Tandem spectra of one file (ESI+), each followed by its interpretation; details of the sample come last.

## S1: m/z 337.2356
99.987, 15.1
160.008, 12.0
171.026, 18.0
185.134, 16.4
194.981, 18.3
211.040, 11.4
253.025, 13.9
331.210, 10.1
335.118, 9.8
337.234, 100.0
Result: Tentative composition C18H34NaO4+. This ion alone may not settle the call. Observed at 5.3 min.

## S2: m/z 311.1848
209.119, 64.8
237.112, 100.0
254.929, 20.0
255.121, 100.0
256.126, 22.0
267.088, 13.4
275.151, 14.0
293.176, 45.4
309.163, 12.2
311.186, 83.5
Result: Tentative composition C17H27O5+. Estimated probability 0.81. Observed at 4.9 min.
Assigned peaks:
- 237.112: C13H17O4+
- 255.121: C13H19O5+
- 293.176: C17H25O4+
- 311.186: C17H27O5+ precursor

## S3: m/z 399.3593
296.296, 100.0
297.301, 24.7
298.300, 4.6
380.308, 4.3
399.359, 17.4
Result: [M+H]+ of C23H46N2O3; probably pendecamaine, CCCCCCCCCCCCCCCC(=O)NCCC[N+](C)(C)CC(=O)[O-] or a near isomer. Estimated probability 0.80. Observed at 5.9 min.
Assigned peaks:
- 296.296: C19H38NO+
- 399.359: C23H47N2O3+ precursor
Chance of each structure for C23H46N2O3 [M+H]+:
- pendecamaine, CCCCCCCCCCCCCCCC(=O)NCCC[N+](C)(C)CC(=O)[O-]: 80%
- not listed: 20%

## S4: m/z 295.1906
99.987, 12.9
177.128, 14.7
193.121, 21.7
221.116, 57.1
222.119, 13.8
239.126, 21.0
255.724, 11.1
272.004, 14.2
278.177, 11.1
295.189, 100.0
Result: Ion C17H27O4+, likely [M+H]+ of C17H26O4; structure open. Estimated probability 0.73. Observed at 5.2 min.
Assigned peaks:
- 177.128: C12H17O+
- 193.121: C12H17O2+
- 221.116: C13H17O3+
- 239.126: C13H19O4+
- 295.189: C17H27O4+ precursor

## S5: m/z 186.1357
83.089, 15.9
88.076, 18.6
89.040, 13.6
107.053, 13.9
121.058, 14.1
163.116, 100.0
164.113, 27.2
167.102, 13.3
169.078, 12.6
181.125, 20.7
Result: Not annotated. Observed at 5.1 min.

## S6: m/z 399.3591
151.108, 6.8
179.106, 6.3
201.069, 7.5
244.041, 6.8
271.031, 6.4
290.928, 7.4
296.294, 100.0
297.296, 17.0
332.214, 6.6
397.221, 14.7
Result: Ion C23H47N2O3+, likely [M+H]+ of C23H46N2O3; structure open. Estimated probability 0.79. Observed at 5.8 min.
Assigned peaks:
- 151.108: C5H15N2O3+
- 179.106: C11H15O2+
- 296.294: C19H38NO+
Chance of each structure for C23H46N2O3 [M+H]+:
- pendecamaine, CCCCCCCCCCCCCCCC(=O)NCCC[N+](C)(C)CC(=O)[O-]: 49%
- not listed: 51%

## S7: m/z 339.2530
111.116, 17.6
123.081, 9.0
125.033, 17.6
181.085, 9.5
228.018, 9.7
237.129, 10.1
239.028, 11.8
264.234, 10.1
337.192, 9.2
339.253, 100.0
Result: Tentative composition C20H35O4+. Observed at 5.4 min.

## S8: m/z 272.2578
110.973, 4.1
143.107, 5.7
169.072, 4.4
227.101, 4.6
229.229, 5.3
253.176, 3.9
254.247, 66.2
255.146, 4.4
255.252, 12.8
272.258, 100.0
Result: Ion C16H34NO2+, likely [M+H]+ of C16H33NO2; structure open. Estimated probability 0.72. Observed at 4.8 min.
Assigned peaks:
- 143.107: C8H15O2+
- 254.247: C16H32NO+
- 272.258: C16H34NO2+ precursor
Chance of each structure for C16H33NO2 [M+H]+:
- 3-dehydrohexadecasphinganine, CCCCCCCCCCCCCC(=O)C(N)CO: 14%
- not listed: 86%

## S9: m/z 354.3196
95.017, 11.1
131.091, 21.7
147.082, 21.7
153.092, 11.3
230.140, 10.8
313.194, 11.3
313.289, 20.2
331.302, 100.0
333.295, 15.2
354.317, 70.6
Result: No annotation. Observed at 5.8 min.

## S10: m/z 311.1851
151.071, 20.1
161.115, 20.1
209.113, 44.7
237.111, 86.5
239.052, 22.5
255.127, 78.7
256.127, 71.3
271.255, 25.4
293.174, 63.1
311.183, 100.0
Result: Tentative composition C17H27O5+. Much of the strong signal is not assigned to this ion. Observed at 4.9 min.

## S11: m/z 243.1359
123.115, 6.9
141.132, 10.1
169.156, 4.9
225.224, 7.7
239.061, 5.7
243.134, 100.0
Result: Tentative composition C14H20NaO2+. Observed at 5.7 min.

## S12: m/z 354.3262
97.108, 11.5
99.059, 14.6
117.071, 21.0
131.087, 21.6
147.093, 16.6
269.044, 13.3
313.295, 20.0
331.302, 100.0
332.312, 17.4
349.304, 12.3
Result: Small ions: 117.071 C9H9+. Observed at 5.6 min.

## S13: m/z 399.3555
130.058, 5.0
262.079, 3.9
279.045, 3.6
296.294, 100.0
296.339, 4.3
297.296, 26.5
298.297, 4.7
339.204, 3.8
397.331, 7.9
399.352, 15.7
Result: [M+H]+ of C23H46N2O3; probably pendecamaine, CCCCCCCCCCCCCCCC(=O)NCCC[N+](C)(C)CC(=O)[O-] or a near isomer. This scan alone may not settle the call. Estimated probability 0.75. Observed at 5.9 min.
Assigned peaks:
- 296.294: C19H38NO+
Chance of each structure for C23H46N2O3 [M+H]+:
- pendecamaine, CCCCCCCCCCCCCCCC(=O)NCCC[N+](C)(C)CC(=O)[O-]: 75%
- not listed: 25%

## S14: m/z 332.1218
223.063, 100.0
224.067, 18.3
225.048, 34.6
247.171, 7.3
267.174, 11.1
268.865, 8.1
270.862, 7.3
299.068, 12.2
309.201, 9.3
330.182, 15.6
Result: Ion C15H15N7NaO+, likely [M+Na]+ of C15H15N7O; structure open. Estimated probability 0.79. Observed at 5.5 min.
Assigned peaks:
- 223.063: C12H7N4O+
- 225.048: C8H6N6NaO+
Chance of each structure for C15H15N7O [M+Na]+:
- Sapanisertib, CC(C)n1nc(-c2ccc3oc(N)nc3c2)c2c(N)ncnc21: 34%
- not listed: 66%

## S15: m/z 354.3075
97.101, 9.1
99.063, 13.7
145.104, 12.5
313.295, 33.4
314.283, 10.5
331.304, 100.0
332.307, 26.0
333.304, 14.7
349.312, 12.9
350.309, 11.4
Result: Small ions: 97.101 C7H13+. Observed at 5.9 min.

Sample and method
MS platform: maXis
Study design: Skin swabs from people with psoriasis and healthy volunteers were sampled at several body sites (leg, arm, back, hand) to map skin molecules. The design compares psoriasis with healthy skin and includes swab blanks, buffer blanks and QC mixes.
Run details: run type: blank
Dataset: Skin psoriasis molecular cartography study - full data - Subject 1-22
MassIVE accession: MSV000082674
